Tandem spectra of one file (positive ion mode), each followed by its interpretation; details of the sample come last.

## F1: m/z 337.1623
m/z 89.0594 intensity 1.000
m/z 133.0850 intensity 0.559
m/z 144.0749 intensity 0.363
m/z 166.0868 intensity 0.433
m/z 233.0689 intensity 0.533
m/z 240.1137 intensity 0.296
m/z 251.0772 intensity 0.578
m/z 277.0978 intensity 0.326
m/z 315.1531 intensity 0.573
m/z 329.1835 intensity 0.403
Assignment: Low-mass fragments fit 89.0594 C4H9O2+. Commonly read as 89.0594 (polyethylene glycol unit), though other structures fit. RT 182 s.

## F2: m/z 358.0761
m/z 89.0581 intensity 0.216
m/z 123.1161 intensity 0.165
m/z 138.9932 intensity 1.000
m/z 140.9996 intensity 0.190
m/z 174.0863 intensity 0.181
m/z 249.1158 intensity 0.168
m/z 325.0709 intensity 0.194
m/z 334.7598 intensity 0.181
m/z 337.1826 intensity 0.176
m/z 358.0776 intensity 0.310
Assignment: Tentative composition C18H14ClFN3O2+. Some main peaks are unassigned, so the spectrum may be mixed. RT 314 s.

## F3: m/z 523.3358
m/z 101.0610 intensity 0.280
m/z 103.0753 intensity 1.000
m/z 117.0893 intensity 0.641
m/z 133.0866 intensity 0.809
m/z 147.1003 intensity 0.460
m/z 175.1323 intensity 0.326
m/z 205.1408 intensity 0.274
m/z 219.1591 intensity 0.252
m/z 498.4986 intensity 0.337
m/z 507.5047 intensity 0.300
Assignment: No confident match or formula. RT 350 s.

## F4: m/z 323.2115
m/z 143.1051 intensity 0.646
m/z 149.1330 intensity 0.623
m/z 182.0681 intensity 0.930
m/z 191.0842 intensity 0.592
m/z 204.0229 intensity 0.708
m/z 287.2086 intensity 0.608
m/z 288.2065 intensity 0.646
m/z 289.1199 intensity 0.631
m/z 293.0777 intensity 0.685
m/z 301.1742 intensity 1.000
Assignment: Unknown. RT 360 s.

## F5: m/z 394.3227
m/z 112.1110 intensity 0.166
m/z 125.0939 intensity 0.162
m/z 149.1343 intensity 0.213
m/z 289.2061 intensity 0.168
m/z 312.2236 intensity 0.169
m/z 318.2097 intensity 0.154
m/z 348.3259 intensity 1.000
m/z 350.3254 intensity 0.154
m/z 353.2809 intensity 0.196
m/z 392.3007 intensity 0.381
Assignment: Low-mass fragments fit 149.1343 C11H17+, 112.1110 C7H14N+. RT 404 s.

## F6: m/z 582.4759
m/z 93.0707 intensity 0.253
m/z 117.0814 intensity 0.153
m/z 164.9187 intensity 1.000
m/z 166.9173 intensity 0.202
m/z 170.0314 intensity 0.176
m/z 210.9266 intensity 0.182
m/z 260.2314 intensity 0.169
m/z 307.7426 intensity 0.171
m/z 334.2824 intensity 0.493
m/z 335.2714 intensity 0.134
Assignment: Low-mass fragments fit 93.0707 C7H9+. RT 576 s.

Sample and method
Species: Homo sapiens
Mass spectrometer: maXis
Method: C18 reverse phase, ESI positive, maXis
Clinical group: healthy
Material: facial skin swab
Extract: ethanol-water 1:1
Title: Shiseido skin samples
Tags: skin, beauty products
